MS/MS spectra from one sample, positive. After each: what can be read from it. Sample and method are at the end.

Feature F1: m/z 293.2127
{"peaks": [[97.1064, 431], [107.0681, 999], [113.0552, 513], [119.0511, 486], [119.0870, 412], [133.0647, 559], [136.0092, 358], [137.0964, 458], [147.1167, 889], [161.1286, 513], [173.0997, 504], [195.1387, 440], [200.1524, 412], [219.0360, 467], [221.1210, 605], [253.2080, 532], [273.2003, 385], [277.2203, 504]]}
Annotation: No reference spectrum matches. Formula: undetermined. Low-mass fragments fit 147.1167 C11H15+. Elutes at 302 s.

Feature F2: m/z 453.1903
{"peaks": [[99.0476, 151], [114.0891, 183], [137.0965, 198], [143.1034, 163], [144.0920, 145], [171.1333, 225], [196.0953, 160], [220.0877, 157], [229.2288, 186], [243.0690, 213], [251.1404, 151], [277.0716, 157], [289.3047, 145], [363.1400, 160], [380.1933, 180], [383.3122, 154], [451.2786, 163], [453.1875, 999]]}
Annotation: Tentative composition C24H30NaO7+. Another ion of the same compound would help confirm this. Elutes at 305 s.

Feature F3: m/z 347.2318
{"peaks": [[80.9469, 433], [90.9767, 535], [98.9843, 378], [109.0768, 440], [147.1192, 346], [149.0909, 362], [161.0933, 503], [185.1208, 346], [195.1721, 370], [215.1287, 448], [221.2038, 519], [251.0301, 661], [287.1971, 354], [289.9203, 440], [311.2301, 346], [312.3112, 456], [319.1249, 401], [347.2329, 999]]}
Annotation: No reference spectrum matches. Formula: undetermined. Low-mass fragments fit 149.0909 C5H13N2O3+, 109.0768 C6H9N2+. Elutes at 309 s.

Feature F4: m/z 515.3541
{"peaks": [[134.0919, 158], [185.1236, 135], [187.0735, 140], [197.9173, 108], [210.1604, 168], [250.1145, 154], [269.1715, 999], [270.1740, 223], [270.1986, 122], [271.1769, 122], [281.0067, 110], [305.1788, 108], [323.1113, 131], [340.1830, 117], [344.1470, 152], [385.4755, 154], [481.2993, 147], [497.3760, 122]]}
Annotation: Tentative composition C26H52NaO8+. Another ion of the same compound would help confirm this. Much of the strong signal is not assigned to this ion. Elutes at 313 s.

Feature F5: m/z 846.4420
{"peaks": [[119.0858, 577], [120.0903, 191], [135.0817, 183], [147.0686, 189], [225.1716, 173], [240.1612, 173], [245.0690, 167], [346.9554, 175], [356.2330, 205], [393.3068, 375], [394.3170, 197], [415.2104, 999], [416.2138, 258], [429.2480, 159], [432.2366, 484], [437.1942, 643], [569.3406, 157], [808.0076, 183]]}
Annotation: [2M+NH4]+ of C24H30O6; a weak lead is Dimethyldibenzylidene sorbitol, Cc1ccc(C2OC3COC(c4ccc(C)c(C)c4)OC3C(C(O)CO)O2)cc1C or something close to it. Another ion of the same compound would help confirm this. (p = 0.65). Elutes at 323 s.
Peak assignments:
119.0858: C9H11+
135.0817: C9H11O+
240.1612: C13H22NO3+
394.3170: C20H44NO6+
415.2104: C24H31O6+
429.2480: C22H37O8+
432.2366: C24H34NO6+
437.1942: C26H29O6+

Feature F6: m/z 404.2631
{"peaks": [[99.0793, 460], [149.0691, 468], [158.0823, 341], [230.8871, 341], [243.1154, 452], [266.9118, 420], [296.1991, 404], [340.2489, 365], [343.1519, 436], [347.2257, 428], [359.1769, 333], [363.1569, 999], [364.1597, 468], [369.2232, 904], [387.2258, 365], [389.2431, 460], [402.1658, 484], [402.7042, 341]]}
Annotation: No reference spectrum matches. Formula: undetermined. Losses from the precursor: H2O + NH3 to 369.2232, CH2O2 + H2O to 340.2489. Elutes at 327 s.

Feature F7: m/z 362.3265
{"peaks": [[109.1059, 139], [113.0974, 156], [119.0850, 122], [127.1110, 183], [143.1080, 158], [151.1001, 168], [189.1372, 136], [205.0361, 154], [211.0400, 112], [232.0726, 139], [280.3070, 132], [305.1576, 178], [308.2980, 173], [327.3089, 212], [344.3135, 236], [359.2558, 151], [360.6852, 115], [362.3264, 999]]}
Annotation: Tentative composition C20H44NO4+. Another ion of the same compound would help confirm this. Elutes at 332 s.

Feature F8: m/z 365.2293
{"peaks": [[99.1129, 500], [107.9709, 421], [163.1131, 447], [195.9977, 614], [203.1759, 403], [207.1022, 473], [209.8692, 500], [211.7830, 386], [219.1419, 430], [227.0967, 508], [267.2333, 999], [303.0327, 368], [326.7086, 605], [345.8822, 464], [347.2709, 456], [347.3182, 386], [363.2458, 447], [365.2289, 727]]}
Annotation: Tentative composition C19H34NaO5+. Another ion of the same compound would help confirm this. Much of the strong signal is not assigned to this ion. Elutes at 351 s.

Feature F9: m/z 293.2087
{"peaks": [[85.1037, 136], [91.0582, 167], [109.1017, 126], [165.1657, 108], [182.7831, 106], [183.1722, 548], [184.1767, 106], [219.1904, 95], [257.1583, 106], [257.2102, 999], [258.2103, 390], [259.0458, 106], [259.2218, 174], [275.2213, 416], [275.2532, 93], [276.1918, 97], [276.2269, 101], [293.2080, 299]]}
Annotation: Tentative composition C16H30NaO3+. Another ion of the same compound would help confirm this. Elutes at 359 s.

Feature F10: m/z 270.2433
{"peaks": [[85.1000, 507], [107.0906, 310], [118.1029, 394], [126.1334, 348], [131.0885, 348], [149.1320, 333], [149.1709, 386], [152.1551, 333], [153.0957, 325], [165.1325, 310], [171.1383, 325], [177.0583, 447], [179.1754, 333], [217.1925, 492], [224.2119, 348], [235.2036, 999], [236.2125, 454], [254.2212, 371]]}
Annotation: Tentative composition C16H32NO2+. Much of the strong signal is not assigned to this ion. Elutes at 359 s.

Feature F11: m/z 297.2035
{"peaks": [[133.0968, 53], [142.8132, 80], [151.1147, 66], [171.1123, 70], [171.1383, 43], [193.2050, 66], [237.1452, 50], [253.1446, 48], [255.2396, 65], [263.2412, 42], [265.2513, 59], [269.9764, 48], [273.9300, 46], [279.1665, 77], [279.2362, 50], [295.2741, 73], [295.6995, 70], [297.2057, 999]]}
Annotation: Ion formula C15H30NaO4+; adduct and structure open. Another ion of the same compound would help confirm this. Elutes at 360 s.

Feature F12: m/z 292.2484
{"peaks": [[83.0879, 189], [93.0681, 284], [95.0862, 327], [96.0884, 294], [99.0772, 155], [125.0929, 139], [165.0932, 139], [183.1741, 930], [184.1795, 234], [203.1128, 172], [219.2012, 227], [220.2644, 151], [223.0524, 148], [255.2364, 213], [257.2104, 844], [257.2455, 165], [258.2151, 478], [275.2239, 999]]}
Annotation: Tentatively the lipid MG 12:0 (C15H30O4, [M+NH4]+). Much of the strong signal is not assigned to this ion. Elutes at 360 s.

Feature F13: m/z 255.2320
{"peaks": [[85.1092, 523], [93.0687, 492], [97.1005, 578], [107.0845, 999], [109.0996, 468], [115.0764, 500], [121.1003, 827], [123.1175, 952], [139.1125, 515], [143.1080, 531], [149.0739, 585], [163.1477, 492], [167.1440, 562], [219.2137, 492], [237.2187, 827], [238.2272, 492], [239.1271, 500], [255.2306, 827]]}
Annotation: Ion formula C16H31O2+; adduct and structure open. Much of the strong signal is not assigned to this ion. Elutes at 370 s.

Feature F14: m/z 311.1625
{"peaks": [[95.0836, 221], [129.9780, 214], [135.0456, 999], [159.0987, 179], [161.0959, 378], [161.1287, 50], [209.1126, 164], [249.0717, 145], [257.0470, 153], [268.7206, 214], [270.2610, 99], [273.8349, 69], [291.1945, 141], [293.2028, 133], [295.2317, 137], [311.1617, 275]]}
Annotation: Tentative composition C20H23O3+. Much of the strong signal is not assigned to this ion. Elutes at 372 s.

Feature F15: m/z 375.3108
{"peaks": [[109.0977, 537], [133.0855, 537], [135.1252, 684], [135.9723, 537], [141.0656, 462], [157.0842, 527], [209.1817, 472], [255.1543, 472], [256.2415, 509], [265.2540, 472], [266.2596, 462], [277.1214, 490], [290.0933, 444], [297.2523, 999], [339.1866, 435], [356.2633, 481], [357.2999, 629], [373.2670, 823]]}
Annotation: Tentative composition C21H43O5+. This scan alone may not settle the call. Much of the strong signal is not assigned to this ion. Elutes at 374 s.

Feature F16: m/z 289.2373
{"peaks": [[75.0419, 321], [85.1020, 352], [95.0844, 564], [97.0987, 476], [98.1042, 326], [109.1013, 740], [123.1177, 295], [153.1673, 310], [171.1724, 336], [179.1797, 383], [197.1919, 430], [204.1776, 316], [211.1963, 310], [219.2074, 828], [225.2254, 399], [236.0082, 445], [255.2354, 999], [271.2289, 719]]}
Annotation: Tentative composition C16H33O4+. Much of the strong signal is not assigned to this ion. Elutes at 375 s.

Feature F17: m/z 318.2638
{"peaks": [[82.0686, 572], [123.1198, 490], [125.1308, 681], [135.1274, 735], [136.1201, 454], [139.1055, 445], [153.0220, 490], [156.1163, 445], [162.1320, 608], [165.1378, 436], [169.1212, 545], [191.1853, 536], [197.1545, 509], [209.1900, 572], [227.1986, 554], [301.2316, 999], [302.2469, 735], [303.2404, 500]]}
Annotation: Tentative composition C17H36NO4+. This scan alone may not settle the call. Much of the strong signal is not assigned to this ion. Elutes at 378 s.

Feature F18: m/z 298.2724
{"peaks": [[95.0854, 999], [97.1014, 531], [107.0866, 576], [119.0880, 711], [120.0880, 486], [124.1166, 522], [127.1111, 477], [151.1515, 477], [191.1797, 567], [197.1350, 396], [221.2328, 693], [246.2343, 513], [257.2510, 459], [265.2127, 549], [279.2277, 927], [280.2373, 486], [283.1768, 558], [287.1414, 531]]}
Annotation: Tentative composition C18H36NO2+. Much of the strong signal is not assigned to this ion. Elutes at 382 s.

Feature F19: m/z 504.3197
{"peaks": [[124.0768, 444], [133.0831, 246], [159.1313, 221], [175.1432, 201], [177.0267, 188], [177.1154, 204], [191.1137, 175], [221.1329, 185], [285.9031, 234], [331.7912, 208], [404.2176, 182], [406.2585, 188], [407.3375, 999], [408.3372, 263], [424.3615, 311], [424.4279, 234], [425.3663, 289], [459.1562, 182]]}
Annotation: Tentative composition C22H50NO9S+. This scan alone may not settle the call. Elutes at 383 s.

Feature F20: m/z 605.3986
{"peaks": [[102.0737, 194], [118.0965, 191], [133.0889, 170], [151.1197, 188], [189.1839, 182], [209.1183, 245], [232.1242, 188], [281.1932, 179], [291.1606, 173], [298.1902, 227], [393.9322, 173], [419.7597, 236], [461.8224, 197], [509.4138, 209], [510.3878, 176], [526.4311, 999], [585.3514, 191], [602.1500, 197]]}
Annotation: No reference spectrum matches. Formula: undetermined. Low-mass fragments fit 118.0965 C4H12N3O+. Elutes at 384 s.

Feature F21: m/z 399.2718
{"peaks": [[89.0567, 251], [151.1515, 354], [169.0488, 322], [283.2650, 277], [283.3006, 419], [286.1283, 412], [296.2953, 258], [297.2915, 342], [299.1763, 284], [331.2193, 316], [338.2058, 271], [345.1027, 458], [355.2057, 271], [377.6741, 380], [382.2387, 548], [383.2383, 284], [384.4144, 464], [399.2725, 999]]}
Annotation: Tentative composition C20H40NaO6+. Another ion of the same compound would help confirm this. Much of the strong signal is not assigned to this ion. Elutes at 385 s.

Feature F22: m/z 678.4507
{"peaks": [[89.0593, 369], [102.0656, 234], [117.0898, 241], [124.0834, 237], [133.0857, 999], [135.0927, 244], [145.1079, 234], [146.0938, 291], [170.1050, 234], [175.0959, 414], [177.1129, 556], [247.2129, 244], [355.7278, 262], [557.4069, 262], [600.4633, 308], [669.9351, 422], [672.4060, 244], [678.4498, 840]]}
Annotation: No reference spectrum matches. Formula: undetermined. Low-mass fragments fit 89.0593 C4H9O2+. Elutes at 387 s.

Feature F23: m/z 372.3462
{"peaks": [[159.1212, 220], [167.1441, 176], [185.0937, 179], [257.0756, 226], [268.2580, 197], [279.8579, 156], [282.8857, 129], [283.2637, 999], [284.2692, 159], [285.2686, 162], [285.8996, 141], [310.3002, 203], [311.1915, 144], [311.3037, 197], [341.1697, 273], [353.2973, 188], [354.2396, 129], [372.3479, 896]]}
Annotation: Tentative composition C22H46NO3+. Much of the strong signal is not assigned to this ion. Elutes at 389 s.

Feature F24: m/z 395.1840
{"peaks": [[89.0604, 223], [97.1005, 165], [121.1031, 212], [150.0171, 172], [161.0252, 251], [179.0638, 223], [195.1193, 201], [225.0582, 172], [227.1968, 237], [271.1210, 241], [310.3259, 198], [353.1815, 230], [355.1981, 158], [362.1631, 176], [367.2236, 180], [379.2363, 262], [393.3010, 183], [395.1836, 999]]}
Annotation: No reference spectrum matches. Formula: undetermined. Low-mass fragments fit 97.1005 C7H13+, 89.0604 C4H9O2+. Elutes at 391 s.

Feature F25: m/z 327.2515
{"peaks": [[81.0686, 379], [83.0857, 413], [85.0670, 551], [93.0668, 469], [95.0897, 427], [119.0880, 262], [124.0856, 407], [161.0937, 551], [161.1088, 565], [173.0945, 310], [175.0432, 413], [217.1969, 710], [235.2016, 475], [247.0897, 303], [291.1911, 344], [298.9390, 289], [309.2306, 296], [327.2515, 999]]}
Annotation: Ion formula C17H36NaO4+; adduct and structure open. Another ion of the same compound would help confirm this. Elutes at 391 s.

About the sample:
Source: Homo sapiens
Acquired on: maXis
Run details: method: C18 positive ESI, maXis Q-TOF; clinical group: healthy; material: skin swab, Arm; time: week 5.5; treatment: common beauty products applied
Data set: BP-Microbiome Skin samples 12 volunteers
